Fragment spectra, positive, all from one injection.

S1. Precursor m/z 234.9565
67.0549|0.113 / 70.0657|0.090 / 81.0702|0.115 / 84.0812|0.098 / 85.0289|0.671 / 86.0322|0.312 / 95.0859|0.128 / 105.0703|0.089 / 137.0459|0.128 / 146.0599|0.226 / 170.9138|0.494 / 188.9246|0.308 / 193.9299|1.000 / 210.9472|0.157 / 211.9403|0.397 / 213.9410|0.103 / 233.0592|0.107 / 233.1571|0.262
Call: Reads as inorganic or metal-containing ion. Estimated probability 0.80. Elutes at 0.6 min.

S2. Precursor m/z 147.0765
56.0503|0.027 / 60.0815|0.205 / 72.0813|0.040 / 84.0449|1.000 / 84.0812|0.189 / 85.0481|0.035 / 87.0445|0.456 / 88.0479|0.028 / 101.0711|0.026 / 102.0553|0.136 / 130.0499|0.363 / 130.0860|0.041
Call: Likely Glutamine, NC(=O)CCC(N)C(=O)O (C5H10N2O3, [M+H]+). Class: Carboxylic acids and derivatives. Estimated probability 0.87. Elutes at 0.6 min.
Peaks:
60.0815 C3H10N+ (loss of C2HNO3)
72.0813 C4H10N+ (loss of CHNO3)
84.0449 C4H6NO+ (loss of CH5NO2)
87.0445 C4H7O2+ (loss of CH4N2O)
102.0553 C4H8NO2+ (loss of CH3NO)
130.0499 C5H8NO3+ (loss of NH3)
Ranked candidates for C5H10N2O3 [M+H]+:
0.87 Glutamine, NC(=O)CCC(N)C(=O)O
0.13 none of these

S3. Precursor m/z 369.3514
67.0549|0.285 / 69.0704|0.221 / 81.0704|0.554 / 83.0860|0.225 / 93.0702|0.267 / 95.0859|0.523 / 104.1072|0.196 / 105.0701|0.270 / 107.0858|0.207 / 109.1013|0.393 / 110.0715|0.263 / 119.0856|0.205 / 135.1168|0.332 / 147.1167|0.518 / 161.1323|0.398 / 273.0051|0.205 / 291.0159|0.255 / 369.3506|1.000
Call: Small ions: 161.1323 C12H17+, 147.1167 C11H15+, 135.1168 C10H15+, 119.0856 C9H11+, 110.0715 C5H8N3+, 109.1013 C8H13+, 107.0858 C8H11+, 105.0701 C8H9+, 104.1072 C5H14NO+, 95.0859 C7H11+, 93.0702 C7H9+, 83.0860 C6H11+, 81.0704 C6H9+, 69.0704 C5H9+, 67.0549 C5H7+. Commonly read as 110.0715 (histidine immonium), 104.1072 (choline), though other structures fit. Elutes at 0.6 min.

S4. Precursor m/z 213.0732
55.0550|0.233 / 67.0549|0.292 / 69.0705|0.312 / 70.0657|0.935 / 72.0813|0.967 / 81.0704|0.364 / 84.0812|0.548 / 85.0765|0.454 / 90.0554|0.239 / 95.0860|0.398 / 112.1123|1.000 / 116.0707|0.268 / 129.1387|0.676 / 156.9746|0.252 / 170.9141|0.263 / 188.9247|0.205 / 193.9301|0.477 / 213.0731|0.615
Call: Small ions: 90.0554 C3H8NO2+, 81.0704 C6H9+, 69.0705 C5H9+, 67.0549 C5H7+, 55.0550 C4H7+. Elutes at 0.5 min.

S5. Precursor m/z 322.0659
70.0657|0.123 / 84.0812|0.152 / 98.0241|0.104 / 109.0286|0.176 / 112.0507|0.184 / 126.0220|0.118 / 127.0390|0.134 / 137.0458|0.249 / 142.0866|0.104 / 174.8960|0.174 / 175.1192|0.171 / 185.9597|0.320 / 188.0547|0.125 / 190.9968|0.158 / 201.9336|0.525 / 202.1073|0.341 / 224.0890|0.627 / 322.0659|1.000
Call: Tentatively Phosphopantothenic acid, CC(C)(COP(=O)(O)O)C(O)C(=O)NCCC(=O)O or a related isomer (C9H18NO8P, [M+Na]+). Estimated probability 0.51. Elutes at 0.5 min.
Peaks:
70.0657 C4H8N+
84.0812 C5H10N+
98.0241 C4H4NO2+
109.0286 C6H5O2+
127.0390 C6H7O3+
137.0458 C4H9O5+
142.0866 C7H12NO2+
224.0890 C9H15NNaO4+ (loss of H3PO4)
322.0659 C9H18NNaO8P+ (precursor)
Ranked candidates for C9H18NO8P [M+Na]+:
0.42 Phosphopantothenic acid, CC(C)(COP(=O)(O)O)C(O)C(=O)NCCC(=O)O
0.06 O=C(O)C1CCCN1CC(O)C(O)COP(=O)(O)O
0.04 CC(C)(CO)C(O)C(=O)NCCC(=O)OP(=O)(O)O
0.48 none of these

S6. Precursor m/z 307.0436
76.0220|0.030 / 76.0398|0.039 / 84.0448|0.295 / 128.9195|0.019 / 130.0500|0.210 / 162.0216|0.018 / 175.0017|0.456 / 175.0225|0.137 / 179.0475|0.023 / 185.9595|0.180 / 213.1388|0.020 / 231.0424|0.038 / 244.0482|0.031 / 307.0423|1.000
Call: Formula candidates: C8H12N4O7P+ (score 0.55, explains 83%). The first would be C8H11N4O7P as [M+H]+. Under C8H12N4O7P+: assigned ions: 179.0475 C6H12O4P+, 130.0500 C5H8NO3+, 84.0448 C4H6NO+, 76.0398 C2H6NO2+. Mass differences fit C5H8O4 to 175.0017. Elutes at 0.4 min.

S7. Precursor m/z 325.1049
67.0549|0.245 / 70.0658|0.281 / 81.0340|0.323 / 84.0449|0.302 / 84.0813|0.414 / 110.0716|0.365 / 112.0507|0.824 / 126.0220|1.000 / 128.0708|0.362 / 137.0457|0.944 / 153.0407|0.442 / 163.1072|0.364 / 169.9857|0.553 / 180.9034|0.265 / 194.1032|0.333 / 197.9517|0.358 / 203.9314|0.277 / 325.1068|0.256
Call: Small ions: 128.0708 C6H10NO2+, 112.0507 C4H6N3O+, 110.0716 C5H8N3+, 84.0813 C5H10N+, 84.0449 C4H6NO+, 81.0340 C5H5O+, 70.0658 C4H8N+, 67.0549 C5H7+. Commonly read as 110.0716 (histidine immonium), 84.0813 (lysine or pipecolate immonium), 84.0449 (glutamate or glutamine fragment), though other structures fit. Elutes at 0.5 min.

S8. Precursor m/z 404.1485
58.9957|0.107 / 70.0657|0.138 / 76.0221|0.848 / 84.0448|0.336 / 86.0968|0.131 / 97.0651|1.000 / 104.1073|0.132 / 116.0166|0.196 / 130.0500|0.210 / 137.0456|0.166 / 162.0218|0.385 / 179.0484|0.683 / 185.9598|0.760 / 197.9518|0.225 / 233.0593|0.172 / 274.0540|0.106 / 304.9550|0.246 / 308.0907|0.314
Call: Tentative composition C16H26N3O7S+. Class: Carboxylic acids and derivatives. Estimated probability 0.69. Elutes at 0.6 min.
Peaks:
58.9957 C2H3S+
70.0657 C4H8N+
76.0221 C2H6NS+
84.0448 C4H6NO+
86.0968 C5H12N+
97.0651 C6H9O+
104.1073 C5H14NO+
116.0166 C4H6NOS+
130.0500 C5H8NO3+
137.0456 C4H9O5+
233.0593 C8H13N2O4S+
274.0540 C14H12NO3S+
308.0907 C10H18N3O6S+ (loss of C6H8O)

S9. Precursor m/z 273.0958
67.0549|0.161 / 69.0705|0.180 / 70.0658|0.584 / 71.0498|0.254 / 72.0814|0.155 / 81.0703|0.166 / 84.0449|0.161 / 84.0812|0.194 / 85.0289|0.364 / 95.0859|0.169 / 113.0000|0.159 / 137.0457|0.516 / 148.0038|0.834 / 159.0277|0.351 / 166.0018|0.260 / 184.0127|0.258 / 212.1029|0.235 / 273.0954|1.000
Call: Small ions: 95.0859 C7H11+, 85.0289 C4H5O2+, 84.0812 C5H10N+, 84.0449 C4H6NO+, 81.0703 C6H9+, 72.0814 C4H10N+, 71.0498 C4H7O+, 70.0658 C4H8N+, 69.0705 C5H9+, 67.0549 C5H7+. Commonly read as 84.0812 (lysine or pipecolate immonium), 84.0449 (glutamate or glutamine fragment), 70.0658 (proline immonium), though other structures fit. Elutes at 0.6 min.

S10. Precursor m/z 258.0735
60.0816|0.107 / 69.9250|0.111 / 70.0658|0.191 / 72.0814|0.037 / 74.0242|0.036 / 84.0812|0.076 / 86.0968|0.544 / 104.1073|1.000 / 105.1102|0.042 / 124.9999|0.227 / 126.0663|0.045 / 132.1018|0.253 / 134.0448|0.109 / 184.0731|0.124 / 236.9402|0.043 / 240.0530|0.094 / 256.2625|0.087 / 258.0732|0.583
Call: Tentatively pantothenic acid, CC(C)(CO)C(O)C(=O)NCCC(=O)O or a related isomer (C9H17NO5, [M+K]+). This ion alone may not settle the call. Estimated probability 0.51. Elutes at 0.5 min.
Peaks:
60.0816 C3H10N+
70.0658 C4H8N+
84.0812 C5H10N+
86.0968 C5H12N+
104.1073 C5H14NO+
124.9999 C4H6KO2+
132.1018 C6H14NO2+
134.0448 C4H8NO4+
258.0732 C9H17KNO5+ (precursor)

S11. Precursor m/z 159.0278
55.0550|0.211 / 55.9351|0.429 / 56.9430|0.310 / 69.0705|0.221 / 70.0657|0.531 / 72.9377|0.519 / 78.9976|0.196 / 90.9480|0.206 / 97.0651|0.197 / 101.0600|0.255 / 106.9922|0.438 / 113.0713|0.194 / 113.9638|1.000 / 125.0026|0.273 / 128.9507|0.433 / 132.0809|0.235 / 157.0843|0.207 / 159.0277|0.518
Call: Reads as inorganic or metal-containing ion. A better scan would help confirm this. Estimated probability 0.78. Elutes at 0.6 min.

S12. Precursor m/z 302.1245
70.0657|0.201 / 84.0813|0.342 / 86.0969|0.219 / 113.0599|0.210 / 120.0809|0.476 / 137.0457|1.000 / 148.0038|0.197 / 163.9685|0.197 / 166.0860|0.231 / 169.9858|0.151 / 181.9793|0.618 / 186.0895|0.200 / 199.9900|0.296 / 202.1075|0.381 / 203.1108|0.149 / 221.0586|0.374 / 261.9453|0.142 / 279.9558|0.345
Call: Small ions: 120.0809 C8H10N+, 113.0599 C6H9O2+, 86.0969 C5H12N+, 84.0813 C5H10N+, 70.0657 C4H8N+. Commonly read as 120.0809 (phenylalanine immonium), 86.0969 (leucine or isoleucine immonium), 84.0813 (lysine or pipecolate immonium), though other structures fit. Elutes at 0.6 min.

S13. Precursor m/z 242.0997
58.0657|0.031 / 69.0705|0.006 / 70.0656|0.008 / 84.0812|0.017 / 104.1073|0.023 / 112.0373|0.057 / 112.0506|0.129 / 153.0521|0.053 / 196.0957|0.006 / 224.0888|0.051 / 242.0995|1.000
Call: Tentatively pantothenic acid, CC(C)(CO)C(O)C(=O)NCCC(=O)O (C9H17NO5, [M+Na]+). Estimated probability 0.61. Elutes at 0.5 min.
Peaks:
58.0657 C3H8N+
69.0705 C5H9+
70.0656 C4H8N+
84.0812 C5H10N+
104.1073 C5H14NO+
112.0373 C3H7NNaO2+
153.0521 C6H10NaO3+ (loss of C3H7NO2)
196.0957 C8H15NNaO3+ (loss of CH2O2)
242.0995 C9H17NNaO5+ (precursor)
Ranked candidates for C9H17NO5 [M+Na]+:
0.61 pantothenic acid, CC(C)(CO)C(O)C(=O)NCCC(=O)O
0.39 none of these

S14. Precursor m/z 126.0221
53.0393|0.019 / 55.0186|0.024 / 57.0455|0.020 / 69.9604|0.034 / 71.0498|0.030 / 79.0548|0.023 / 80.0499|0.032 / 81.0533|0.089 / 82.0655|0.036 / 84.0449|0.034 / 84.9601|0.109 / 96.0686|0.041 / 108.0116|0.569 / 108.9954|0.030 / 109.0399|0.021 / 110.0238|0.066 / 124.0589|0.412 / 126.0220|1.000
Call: Best structure, with high confidence: Taurine, NCCS(=O)(=O)O (C2H7NO3S, [M+H]+). Elutes at 0.5 min.

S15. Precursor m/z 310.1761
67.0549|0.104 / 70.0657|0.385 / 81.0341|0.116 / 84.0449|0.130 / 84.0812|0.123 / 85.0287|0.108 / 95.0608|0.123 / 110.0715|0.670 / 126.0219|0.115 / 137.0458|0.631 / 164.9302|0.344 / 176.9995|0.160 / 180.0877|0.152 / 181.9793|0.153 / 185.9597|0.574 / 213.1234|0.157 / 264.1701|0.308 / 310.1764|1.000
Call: Tentatively Pro-Pro-Pro, O=C(O)C1CCCN1C(=O)C1CCCN1C(=O)C1CCCN1 or a related isomer (C15H23N3O4, [M+H]+). Elutes at 0.5 min.

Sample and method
Sample origin: Mus musculus
Acquired on: Q Exactive
This injection: latitude and longitude as deposited: 35.19 N, 97.44 W; extract: methanol-water (1:1); method: C8 column, positive mode, Q Exactive; treatment: carnitine; material: heart slices
Dataset: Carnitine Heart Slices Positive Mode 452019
